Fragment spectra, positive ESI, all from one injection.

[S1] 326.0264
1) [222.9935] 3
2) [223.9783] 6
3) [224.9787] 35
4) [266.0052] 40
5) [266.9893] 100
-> Losses from the precursor: C2H4O2 to 266.0052. Candidate ion formulas, none certain: C12H12N3O4S2+ (score 0.80, explains 95%). The first would be C12H11N3O4S2 as [M+H]+. Assuming C12H12N3O4S2+: assigned ions: 266.9893 C10H7N2O3S2+, 266.0052 C10H8N3O2S2+, 224.9787 C8H5N2O2S2+, 223.9783 C4H6N3O4S2+. Observed at 77.9 min.

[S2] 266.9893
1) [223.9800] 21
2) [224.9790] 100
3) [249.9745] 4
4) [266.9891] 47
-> Reads as inorganic or metal-containing ion. Observed at 78.0 min.

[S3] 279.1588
1) [149.0233] 100 = C8H5O3+ (loss of C8H18O)
2) [201.0475] 14
3) [207.1560] 12
-> C16H23O4+; most likely C16H22O4 as [M+H]+. No structure assigned. Observed at 78.1 min.
Candidates for C16H22O4 [M+H]+, with the chance of each: Diisobutyl phthalate, CC(C)COC(=O)c1ccccc1C(=O)OCC(C)C, p=0.30; Dibutyl phthalate, CCCCOC(=O)c1ccccc1C(=O)OCCCC, p=0.07; Octyl hydrogen phthalate, CCCCCCCCOC(=O)c1ccccc1C(=O)O, p=0.06; something else, p=0.57

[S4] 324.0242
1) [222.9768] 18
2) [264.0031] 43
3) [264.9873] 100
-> Losses from the precursor: C2H4O2 to 264.0031. Candidate ion formulas, none certain: C11H12NNaO7P+ (score 0.26, explains 100%). Observed at 78.2 min.

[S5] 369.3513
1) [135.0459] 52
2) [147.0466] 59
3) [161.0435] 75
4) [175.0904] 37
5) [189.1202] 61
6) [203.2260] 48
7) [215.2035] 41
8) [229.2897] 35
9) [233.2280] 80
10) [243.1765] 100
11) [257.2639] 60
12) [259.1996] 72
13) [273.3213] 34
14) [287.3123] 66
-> Ion formula C27H45+; adduct and structure open. A better scan would help confirm this. Some main peaks are unassigned, so the spectrum may be mixed. Observed at 78.5 min.

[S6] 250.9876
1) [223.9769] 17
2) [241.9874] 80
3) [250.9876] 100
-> Reads as inorganic or metal-containing ion. Observed at 78.8 min.

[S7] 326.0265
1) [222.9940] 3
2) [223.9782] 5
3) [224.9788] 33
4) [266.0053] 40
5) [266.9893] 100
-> Losses from the precursor: C2H4O2 to 266.0053. Candidate ion formulas, none certain: C12H12N3O4S2+ (score 0.82, explains 95%). The first would be C12H11N3O4S2 as [M+H]+. Assuming C12H12N3O4S2+: fragments: 266.9893 C10H7N2O3S2+, 266.0053 C10H8N3O2S2+, 224.9788 C8H5N2O2S2+, 223.9782 C4H6N3O4S2+. Observed at 78.9 min.

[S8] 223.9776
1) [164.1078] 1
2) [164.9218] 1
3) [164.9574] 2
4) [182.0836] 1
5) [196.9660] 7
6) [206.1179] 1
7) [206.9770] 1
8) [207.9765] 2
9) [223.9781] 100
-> Reads as inorganic or metal-containing ion. Observed at 79.0 min.

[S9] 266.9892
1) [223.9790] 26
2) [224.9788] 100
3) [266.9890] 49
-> Reads as inorganic or metal-containing ion. Observed at 79.1 min.

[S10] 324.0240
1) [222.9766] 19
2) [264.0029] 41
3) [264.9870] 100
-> Losses from the precursor: C2H4O2 to 264.0029. Candidate ion formulas, none certain: C11H12NNaO7P+ (score 0.25, explains 100%). Observed at 79.2 min.

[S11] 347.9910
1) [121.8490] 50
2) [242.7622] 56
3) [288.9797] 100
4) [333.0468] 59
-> Reads as inorganic or metal-containing ion. Observed at 79.5 min.

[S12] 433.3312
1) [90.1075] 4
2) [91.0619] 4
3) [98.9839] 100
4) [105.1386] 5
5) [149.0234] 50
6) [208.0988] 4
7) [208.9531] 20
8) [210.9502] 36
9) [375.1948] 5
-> Ion formula probably C27H45O4+. A better scan would help confirm this. Some main peaks are unassigned, so the spectrum may be mixed. Observed at 79.8 min.

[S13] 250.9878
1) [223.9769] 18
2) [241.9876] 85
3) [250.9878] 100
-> Reads as inorganic or metal-containing ion. A better scan would help confirm this. Observed at 79.9 min.

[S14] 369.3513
1) [109.1015] 6 = C8H13+
2) [135.1169] 13 = C10H15+
3) [147.1165] 14 = C11H15+
4) [149.1328] 6 = C11H17+
5) [161.1324] 14 = C12H17+
6) [183.0235] 5
7) [215.1799] 6 = C16H23+ (loss of C11H22)
8) [229.1946] 5 = C17H25+ (loss of C10H20)
9) [233.2267] 5 = C17H29+ (loss of C10H16)
10) [243.2110] 9 = C18H27+ (loss of C9H18)
11) [247.2412] 4 = C18H31+ (loss of C9H14)
12) [259.2432] 6
13) [327.0776] 11
14) [369.3528] 100 = precursor
-> Likely Cholesterol, CC(C)CCCC(C)C1CCC2C3CC=C4CC(O)CCC4(C)C3CCC12C or a close isomer (C27H46O, [M+H-H2O]+). Observed at 79.9 min.
Candidates, with the chance of each: Cholesterol, CC(C)CCCC(C)C1CCC2C3CC=C4CC(O)CCC4(C)C3CCC12C as [M+H-H2O]+, p=0.17; CCCCCCC(C)C1CCC2C3CC=C4CC(O)CCC4(C)C3CCC12C as [M+H-H2O]+, p=0.08; 5beta-Cholestane-3alpha,12alpha-diol, CC(C)CCCC(C)C1CCC2C3CCC4CC(O)CCC4(C)C3CC(O)C12C as [M+H-2H2O]+, p=0.08; 5beta-cholestane-3alpha,7alpha-diol, CC(C)CCCC(C)C1CCC2C3C(O)CC4CC(O)CCC4(C)C3CCC12C as [M+H-2H2O]+, p=0.06; 5-beta-cholestan-3-beta,6-beta-diol, CC(C)CCCC(C)C1CCC2C3CC(O)C4CC(O)CCC4(C)C3CCC12C as [M+H-2H2O]+, p=0.04; something else, p=0.57

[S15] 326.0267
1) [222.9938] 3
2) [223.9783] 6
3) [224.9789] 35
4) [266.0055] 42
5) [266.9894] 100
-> Losses from the precursor: C2H4O2 to 266.0055. Candidate ion formulas, none certain: C12H12N3O4S2+ (score 0.47, explains 95%); C14H7F3NO5+ (score 0.35, explains 89%). Observed at 80.0 min.

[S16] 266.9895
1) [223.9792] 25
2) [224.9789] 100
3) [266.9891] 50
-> Reads as inorganic or metal-containing ion. Observed at 80.1 min.

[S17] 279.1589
1) [149.0235] 100 = C8H5O3+ (loss of C8H18O)
2) [205.9624] 11
3) [207.9627] 12
4) [226.9964] 10
5) [261.0574] 15
-> C16H23O4+; most likely C16H22O4 as [M+H]+. No structure assigned. Observed at 80.2 min.
Candidates for C16H22O4 [M+H]+, with the chance of each: Octyl hydrogen phthalate, CCCCCCCCOC(=O)c1ccccc1C(=O)O, p=0.28; Diisobutyl phthalate, CC(C)COC(=O)c1ccccc1C(=O)OCC(C)C, p=0.07; Dibutyl phthalate, CCCCOC(=O)c1ccccc1C(=O)OCCCC, p=0.06; something else, p=0.59

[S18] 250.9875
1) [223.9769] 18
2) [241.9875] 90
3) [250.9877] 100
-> Reads as inorganic or metal-containing ion. A better scan would help confirm this. Observed at 80.9 min.

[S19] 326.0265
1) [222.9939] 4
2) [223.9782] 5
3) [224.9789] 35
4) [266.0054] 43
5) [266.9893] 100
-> Losses from the precursor: C2H4O2 to 266.0054. Candidate ion formulas, none certain: C12H12N3O4S2+ (score 0.78, explains 96%). The first would be C12H11N3O4S2 as [M+H]+. Assuming C12H12N3O4S2+: assigned ions: 266.9893 C10H7N2O3S2+, 266.0054 C10H8N3O2S2+, 224.9789 C8H5N2O2S2+, 223.9782 C4H6N3O4S2+. Observed at 81.0 min.

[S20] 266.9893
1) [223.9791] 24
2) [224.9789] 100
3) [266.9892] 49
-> Reads as inorganic or metal-containing ion. Observed at 81.2 min.

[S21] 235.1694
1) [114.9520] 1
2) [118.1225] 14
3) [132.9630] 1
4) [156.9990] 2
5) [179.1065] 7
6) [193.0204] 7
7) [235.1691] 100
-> Losses from the precursor: C4H8 to 179.1065. Observed at 81.3 min.

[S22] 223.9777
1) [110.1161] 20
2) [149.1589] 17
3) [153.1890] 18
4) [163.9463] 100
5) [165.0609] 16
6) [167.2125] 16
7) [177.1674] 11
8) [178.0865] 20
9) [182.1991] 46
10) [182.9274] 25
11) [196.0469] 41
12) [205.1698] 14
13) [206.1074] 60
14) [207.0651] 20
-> Reads as inorganic or metal-containing ion. A better scan would help confirm this. Observed at 81.3 min.

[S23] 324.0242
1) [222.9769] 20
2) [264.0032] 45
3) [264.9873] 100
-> Losses from the precursor: C2H4O2 to 264.0032. Candidate ion formulas, none certain: C8H16KNO8P+ (score 0.09, explains 100%). Observed at 81.3 min.

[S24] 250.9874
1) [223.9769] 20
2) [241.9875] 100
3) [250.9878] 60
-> Reads as inorganic or metal-containing ion. A better scan would help confirm this. Observed at 82.0 min.

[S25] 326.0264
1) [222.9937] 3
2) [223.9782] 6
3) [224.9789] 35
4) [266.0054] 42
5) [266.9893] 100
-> Losses from the precursor: C2H4O2 to 266.0054. Candidate ion formulas, none certain: C12H12N3O4S2+ (score 0.81, explains 92%). The first would be C12H11N3O4S2 as [M+H]+. Assuming C12H12N3O4S2+: peaks explained: 266.9893 C10H7N2O3S2+, 266.0054 C10H8N3O2S2+, 224.9789 C8H5N2O2S2+, 223.9782 C4H6N3O4S2+. Observed at 82.1 min.

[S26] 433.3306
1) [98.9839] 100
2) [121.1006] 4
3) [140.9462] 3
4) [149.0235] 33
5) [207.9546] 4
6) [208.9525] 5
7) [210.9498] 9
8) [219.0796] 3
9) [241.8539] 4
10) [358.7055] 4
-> Ion formula probably C27H45O4+. Some main peaks are unassigned, so the spectrum may be mixed. Observed at 82.2 min.

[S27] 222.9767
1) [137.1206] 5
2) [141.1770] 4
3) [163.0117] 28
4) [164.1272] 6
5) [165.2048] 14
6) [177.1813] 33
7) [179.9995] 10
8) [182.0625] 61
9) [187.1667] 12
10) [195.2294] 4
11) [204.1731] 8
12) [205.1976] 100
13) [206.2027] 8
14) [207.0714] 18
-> Reads as inorganic or metal-containing ion. A better scan would help confirm this. Observed at 82.2 min.

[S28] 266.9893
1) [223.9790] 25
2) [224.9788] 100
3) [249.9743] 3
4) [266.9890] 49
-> Reads as inorganic or metal-containing ion. Observed at 82.2 min.

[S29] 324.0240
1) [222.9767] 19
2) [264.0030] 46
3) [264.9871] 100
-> Losses from the precursor: C2H4O2 to 264.0030. Candidate ion formulas, none certain: C8H16KNO8P+ (score 0.08, explains 100%). Observed at 82.4 min.

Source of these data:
Source: Homo sapiens
MS platform: LTQ Orbitrap Velos
Preparation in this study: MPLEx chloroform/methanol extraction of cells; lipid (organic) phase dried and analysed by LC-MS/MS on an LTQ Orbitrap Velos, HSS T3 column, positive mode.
Time: 24 h
Treatment: mock infection (no virus)
Material: primary lung fibroblasts
Method: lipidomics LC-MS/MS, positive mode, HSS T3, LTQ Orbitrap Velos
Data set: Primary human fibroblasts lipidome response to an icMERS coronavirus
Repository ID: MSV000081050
